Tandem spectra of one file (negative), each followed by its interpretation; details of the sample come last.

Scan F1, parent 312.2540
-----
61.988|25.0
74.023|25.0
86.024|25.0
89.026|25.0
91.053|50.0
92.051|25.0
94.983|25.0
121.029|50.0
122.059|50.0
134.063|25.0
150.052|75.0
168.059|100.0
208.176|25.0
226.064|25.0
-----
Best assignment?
The ion is C18H34NO3-. This scan alone may not settle the call. Much of the strong signal is not assigned to this ion. The spectrum may be mixed. tR 2.1 min.

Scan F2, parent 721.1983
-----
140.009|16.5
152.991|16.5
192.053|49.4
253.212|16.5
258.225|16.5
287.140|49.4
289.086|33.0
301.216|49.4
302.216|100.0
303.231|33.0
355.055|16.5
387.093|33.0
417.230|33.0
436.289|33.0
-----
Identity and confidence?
Tentative composition C30H34BrN12O5-. This scan alone may not settle the call. Estimated probability 0.84. The spectrum may be mixed. tR 2.1 min.
Ranked candidates for C30H35BrN12O5 [M-H]-: Brostallicin, C=C(Br)C(=O)Nc1cc(C(=O)Nc2cc(C(=O)Nc3cc(C(=O)Nc4cc(C(=O)NCCNC(=N)N)n(C)c4)n(C)c3)n(C)c2)n(C)c1 (0.18) | other (0.82)
Peaks: 258.225: C18H28N- | 192.053: C7H6N5O2-

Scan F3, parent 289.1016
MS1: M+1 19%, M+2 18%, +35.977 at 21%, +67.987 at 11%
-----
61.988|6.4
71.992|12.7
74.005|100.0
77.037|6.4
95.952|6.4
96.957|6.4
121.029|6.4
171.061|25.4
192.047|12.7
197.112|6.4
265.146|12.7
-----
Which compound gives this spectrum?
The ion is C15H17N2O2S-. This scan alone may not settle the call. Much of the strong signal is not assigned to this ion. tR 2.1 min.

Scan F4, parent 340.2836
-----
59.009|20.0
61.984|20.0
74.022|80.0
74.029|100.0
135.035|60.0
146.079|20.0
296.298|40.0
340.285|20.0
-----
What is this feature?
Tentative composition C20H38NO3-. Much of the strong signal is not assigned to this ion. tR 2.1 min.

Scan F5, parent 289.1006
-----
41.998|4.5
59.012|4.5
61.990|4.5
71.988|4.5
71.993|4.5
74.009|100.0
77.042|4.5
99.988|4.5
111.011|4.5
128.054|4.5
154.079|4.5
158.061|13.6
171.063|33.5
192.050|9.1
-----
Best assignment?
The ion is C15H17N2O2S-. This scan alone may not settle the call. Much of the strong signal is not assigned to this ion. tR 2.1 min.

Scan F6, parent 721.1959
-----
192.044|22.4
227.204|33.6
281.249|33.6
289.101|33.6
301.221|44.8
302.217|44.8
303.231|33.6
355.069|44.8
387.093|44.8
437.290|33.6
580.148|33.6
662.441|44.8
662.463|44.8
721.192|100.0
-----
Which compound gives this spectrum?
Tentative composition C30H34BrN12O5-. Estimated probability 0.86. tR 2.1 min.
Ranked candidates for C30H35BrN12O5 [M-H]-: Brostallicin, C=C(Br)C(=O)Nc1cc(C(=O)Nc2cc(C(=O)Nc3cc(C(=O)Nc4cc(C(=O)NCCNC(=N)N)n(C)c4)n(C)c3)n(C)c2)n(C)c1 (0.25) | other (0.75)
Peaks: 721.192: C30H34BrN12O5- (precursor) | 301.221: C10H25N10O-

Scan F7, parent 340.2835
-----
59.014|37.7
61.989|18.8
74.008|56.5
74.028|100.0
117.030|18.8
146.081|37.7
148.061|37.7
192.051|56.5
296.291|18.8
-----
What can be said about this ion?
Tentative composition C20H38NO3-. This scan alone may not settle the call. Much of the strong signal is not assigned to this ion. tR 2.1 min.

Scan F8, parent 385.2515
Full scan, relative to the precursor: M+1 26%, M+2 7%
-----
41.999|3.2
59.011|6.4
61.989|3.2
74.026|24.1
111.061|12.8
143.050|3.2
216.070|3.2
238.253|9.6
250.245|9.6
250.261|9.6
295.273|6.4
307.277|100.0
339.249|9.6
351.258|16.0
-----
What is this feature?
The ion is C20H37N2O3S-. This scan alone may not settle the call. Estimated probability 0.93. tR 2.1 min.
Peaks: 339.249: C19H35N2OS- (CH2O2 lost) | 307.277: C19H35N2O- (CH2O2S lost) | 295.273: C18H35N2O- (C2H2O2S lost) | 238.253: C16H32N- (C4H5NO3S lost) | 74.026: C2H4NO2-

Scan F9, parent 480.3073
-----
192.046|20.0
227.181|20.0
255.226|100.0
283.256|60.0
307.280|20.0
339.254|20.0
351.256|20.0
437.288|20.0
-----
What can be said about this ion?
A weak lead: LPE 18:0, C23H48NO7P, [M-H]-. This scan alone may not settle the call. Estimated probability 0.69. The spectrum may be mixed. tR 2.1 min.
Peaks: 351.256: C21H35O4- (C2H12NO3P lost) | 339.254: C20H35O4- (C3H12NO3P lost) | 227.181: C17H23-

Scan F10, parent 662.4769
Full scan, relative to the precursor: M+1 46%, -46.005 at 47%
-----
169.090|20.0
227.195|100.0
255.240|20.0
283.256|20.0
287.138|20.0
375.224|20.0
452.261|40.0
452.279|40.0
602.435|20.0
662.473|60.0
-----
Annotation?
Tentative composition C35H69NO8P-. tR 2.1 min.

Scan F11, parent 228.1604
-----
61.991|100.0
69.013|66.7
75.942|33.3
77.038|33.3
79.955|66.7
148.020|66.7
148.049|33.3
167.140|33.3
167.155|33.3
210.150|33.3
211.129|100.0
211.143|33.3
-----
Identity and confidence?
Tentative composition C12H22NO3-. Much of the strong signal is not assigned to this ion. tR 2.1 min.

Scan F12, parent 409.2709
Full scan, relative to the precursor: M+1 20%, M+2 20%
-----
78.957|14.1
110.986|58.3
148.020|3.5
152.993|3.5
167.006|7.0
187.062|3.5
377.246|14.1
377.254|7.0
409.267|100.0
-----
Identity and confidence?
Ranked ion formulas (unconfirmed): C20H42O6P-, score 0.44. Mass differences fit CH4O to 377.246. tR 2.1 min.

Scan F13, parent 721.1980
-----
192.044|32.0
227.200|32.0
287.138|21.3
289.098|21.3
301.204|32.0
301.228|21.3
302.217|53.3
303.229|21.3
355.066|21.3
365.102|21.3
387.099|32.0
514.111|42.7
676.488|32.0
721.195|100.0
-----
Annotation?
Tentative composition C30H34BrN12O5-. This scan alone may not settle the call. Estimated probability 0.84. The spectrum may be mixed. tR 2.2 min.
Ranked candidates for C30H35BrN12O5 [M-H]-: Brostallicin, C=C(Br)C(=O)Nc1cc(C(=O)Nc2cc(C(=O)Nc3cc(C(=O)Nc4cc(C(=O)NCCNC(=N)N)n(C)c4)n(C)c3)n(C)c2)n(C)c1 (0.18) | other (0.82)
Peaks: 721.195: C30H34BrN12O5- (precursor) | 301.228: C19H29N2O- | 289.098: C18H13N2O2- | 227.200: C10H23N6-

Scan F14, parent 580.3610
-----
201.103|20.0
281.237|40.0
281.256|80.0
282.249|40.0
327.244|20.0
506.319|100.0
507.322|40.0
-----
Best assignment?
Tentative composition C28H55NO9P-. This scan alone may not settle the call. Much of the strong signal is not assigned to this ion. tR 2.2 min.

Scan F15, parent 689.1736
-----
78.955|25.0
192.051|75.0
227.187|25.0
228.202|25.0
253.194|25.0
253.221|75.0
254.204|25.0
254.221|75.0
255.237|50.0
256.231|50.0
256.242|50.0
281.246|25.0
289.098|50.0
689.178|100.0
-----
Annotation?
The ion is C32H34N4NaO8S2-. Another ion of the same compound would help confirm this. tR 2.2 min.

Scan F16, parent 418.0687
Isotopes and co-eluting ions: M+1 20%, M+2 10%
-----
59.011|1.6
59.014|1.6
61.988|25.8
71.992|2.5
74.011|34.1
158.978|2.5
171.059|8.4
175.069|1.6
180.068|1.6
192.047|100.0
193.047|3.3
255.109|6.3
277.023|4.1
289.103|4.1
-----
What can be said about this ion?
Ranked ion formulas (unconfirmed): C16H15F3N3O5S-, score 0.39. tR 2.3 min.

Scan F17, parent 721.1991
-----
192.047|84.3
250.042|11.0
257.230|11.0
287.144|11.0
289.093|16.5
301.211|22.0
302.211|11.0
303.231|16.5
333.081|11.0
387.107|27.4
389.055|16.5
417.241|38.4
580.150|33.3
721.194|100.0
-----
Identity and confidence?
Tentative composition C30H34BrN12O5-. This scan alone may not settle the call. Estimated probability 0.83. The spectrum may be mixed. tR 2.3 min.
Ranked candidates for C30H35BrN12O5 [M-H]-: Brostallicin, C=C(Br)C(=O)Nc1cc(C(=O)Nc2cc(C(=O)Nc3cc(C(=O)Nc4cc(C(=O)NCCNC(=N)N)n(C)c4)n(C)c3)n(C)c2)n(C)c1 (0.18) | other (0.82)

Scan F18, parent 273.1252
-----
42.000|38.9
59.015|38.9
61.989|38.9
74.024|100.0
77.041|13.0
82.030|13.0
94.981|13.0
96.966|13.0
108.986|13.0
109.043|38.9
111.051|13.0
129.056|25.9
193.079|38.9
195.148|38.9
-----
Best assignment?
Ranked ion formulas (unconfirmed): C15H17N2O3-, score 0.43. Small ions: 82.030 C4H4NO-, 77.041 C6H5-, 74.024 C2H4NO2-, 59.015 C2H3O2-. Possible markers: 74.024 (glycinate). tR 2.3 min.

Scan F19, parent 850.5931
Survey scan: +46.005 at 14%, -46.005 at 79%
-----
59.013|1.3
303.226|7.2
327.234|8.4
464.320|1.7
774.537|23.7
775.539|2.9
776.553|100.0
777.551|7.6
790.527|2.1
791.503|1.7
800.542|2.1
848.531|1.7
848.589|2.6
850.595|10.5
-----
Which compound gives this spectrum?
The ion is C48H85NO9P-. tR 2.3 min.

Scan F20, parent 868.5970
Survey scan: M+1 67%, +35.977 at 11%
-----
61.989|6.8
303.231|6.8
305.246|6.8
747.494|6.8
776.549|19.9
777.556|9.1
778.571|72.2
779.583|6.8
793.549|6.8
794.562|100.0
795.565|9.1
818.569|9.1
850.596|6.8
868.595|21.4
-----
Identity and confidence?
Tentative composition C48H85NO10P-. The selected precursor is its M+2 isotope peak. tR 2.3 min.

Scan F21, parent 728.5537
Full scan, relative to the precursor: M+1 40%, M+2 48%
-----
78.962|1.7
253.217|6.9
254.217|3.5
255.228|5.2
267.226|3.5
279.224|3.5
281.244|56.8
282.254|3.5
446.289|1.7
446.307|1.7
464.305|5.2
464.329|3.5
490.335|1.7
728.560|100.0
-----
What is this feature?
The ion is C41H79NO7P-. tR 2.3 min.

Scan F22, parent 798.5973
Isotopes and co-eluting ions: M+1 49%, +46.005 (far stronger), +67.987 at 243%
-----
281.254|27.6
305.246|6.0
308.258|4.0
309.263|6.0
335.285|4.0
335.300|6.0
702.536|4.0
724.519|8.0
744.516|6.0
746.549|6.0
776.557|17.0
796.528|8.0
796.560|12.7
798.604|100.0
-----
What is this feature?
Tentative composition C45H85NO8P-. tR 2.3 min.

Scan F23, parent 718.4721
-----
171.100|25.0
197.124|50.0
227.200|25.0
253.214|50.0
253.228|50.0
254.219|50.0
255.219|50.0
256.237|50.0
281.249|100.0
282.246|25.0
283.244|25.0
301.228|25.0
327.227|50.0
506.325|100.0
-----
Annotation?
Tentative composition C39H70NNaO7P-. Another ion of the same compound would help confirm this. Estimated probability 0.55. tR 2.3 min.
Peaks: 283.244: C21H31- | 281.249: C18H33O2- | 253.214: C14H30NaO2- | 171.100: C7H16NaO3-

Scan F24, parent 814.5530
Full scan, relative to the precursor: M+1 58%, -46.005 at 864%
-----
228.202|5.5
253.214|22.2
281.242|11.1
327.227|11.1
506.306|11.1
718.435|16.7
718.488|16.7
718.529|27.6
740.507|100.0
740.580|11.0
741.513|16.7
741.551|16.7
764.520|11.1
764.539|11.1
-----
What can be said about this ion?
The ion is C44H81NO10P-. This scan alone may not settle the call. tR 2.4 min.

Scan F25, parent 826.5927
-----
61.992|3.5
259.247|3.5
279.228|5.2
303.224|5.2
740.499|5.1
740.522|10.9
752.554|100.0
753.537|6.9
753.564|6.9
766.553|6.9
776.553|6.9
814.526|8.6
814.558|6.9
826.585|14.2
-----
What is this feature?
A weak lead: PC O-36:4, C44H82NO7P, [M+CH3COO]-. Estimated probability 0.58. tR 2.4 min.
Peaks: 752.554: C43H79NO7P- (C3H6O2 lost) | 740.522: C41H75NO8P- (C5H10O lost)

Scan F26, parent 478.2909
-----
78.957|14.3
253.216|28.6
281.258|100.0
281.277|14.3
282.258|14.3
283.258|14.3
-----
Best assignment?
The ion is C23H45NO7P-. This scan alone may not settle the call. tR 2.4 min.

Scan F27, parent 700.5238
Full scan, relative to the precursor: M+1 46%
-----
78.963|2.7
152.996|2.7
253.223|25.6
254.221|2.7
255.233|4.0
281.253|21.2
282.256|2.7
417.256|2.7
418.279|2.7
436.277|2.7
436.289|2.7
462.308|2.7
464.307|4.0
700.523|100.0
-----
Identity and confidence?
The ion is C39H75NO7P-. This scan alone may not settle the call. tR 2.4 min.

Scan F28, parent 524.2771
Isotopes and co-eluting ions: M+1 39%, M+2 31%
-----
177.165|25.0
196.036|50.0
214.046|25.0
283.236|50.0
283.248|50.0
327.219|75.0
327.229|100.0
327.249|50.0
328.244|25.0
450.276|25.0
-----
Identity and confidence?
A weak lead: LPE 22:6, C27H44NO7P, [M-H]-. tR 2.4 min.

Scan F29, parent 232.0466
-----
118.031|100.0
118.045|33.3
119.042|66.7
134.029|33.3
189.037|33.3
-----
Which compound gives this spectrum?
Tentative composition C9H6N5O3-. This scan alone may not settle the call. Much of the strong signal is not assigned to this ion. tR 2.4 min.

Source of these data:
Source: Homo sapiens
MS platform: ABI Sciex 6600 TripleTOF
Run details: genotype: wild type; material: Cultured cells; strain: PLC/PRF/5 (PLC) hepatocellular carcinoma cell line; chromatography: HILIC; ACQUITY UPLC BEH Amide (100 x 2.1mm,1.7um)
Title: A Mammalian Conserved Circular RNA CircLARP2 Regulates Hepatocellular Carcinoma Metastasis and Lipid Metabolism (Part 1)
